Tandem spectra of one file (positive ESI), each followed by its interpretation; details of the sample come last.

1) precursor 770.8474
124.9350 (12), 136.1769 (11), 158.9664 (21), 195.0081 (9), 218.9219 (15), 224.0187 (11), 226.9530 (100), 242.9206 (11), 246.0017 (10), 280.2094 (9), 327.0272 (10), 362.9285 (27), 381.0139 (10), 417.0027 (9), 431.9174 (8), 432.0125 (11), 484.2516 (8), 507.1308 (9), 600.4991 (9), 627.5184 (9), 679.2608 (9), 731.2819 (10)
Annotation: Likely salt cluster ion: C11H7O18F6Na10+. This scan alone may not settle the call. Estimated probability 0.88. It comes off at 793 s.

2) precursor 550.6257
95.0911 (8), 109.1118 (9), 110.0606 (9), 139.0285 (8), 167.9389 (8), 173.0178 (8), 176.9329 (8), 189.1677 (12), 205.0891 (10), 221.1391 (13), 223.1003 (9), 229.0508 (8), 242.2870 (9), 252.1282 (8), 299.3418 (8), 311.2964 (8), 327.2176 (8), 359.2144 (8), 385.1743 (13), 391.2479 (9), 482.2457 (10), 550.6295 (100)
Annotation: Tentative composition C38H80N+. This scan alone may not settle the call. It comes off at 663 s.

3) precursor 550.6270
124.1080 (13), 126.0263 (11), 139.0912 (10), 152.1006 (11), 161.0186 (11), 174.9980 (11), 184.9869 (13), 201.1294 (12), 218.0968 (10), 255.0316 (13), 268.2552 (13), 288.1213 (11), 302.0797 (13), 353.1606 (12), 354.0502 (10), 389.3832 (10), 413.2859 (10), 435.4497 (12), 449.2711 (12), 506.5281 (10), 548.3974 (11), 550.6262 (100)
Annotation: Tentative composition C38H80N+. This scan alone may not settle the call. Some main peaks are unassigned, so the spectrum may be mixed. It comes off at 751 s.

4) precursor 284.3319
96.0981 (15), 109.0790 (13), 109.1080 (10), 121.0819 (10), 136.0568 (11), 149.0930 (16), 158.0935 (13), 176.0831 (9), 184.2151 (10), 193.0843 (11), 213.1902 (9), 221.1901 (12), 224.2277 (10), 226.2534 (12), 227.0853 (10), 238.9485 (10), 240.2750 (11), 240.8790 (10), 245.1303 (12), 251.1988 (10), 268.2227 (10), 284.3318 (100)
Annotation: Tentative composition C19H42N+. The call may need more than this one scan. Some main peaks are unassigned, so the spectrum may be mixed. It comes off at 689 s.

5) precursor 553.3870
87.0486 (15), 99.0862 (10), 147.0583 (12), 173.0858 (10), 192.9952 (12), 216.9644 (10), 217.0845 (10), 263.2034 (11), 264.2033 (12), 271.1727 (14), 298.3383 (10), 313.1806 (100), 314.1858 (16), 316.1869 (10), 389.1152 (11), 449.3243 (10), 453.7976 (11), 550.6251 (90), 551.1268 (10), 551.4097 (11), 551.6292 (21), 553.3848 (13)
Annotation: Tentative composition C33H54NaO5+. This scan alone may not settle the call. Some main peaks are unassigned, so the spectrum may be mixed. It comes off at 668 s.

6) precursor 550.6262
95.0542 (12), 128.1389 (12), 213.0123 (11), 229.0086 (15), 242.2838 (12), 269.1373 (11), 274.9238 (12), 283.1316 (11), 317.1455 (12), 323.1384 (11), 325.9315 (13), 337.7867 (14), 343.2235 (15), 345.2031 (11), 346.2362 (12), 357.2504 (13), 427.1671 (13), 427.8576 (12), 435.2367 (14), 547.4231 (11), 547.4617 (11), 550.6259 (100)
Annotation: Tentative composition C38H80N+. This scan alone may not settle the call. Some main peaks are unassigned, so the spectrum may be mixed. It comes off at 784 s.

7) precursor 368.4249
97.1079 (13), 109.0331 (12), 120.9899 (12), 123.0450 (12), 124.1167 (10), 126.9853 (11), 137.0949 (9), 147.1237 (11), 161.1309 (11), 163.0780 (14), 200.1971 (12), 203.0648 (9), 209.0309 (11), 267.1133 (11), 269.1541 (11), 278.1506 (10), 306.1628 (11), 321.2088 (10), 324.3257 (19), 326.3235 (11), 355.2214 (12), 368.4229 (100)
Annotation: Tentative composition C25H54N+. Some main peaks are unassigned, so the spectrum may be mixed. It comes off at 733 s.

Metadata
Organism or sample type: Mus musculus
MS platform: maXis
Extract: methanol-water (1:1)
Sex: female
Health: healthy
Genotype: specific pathogen free
Method: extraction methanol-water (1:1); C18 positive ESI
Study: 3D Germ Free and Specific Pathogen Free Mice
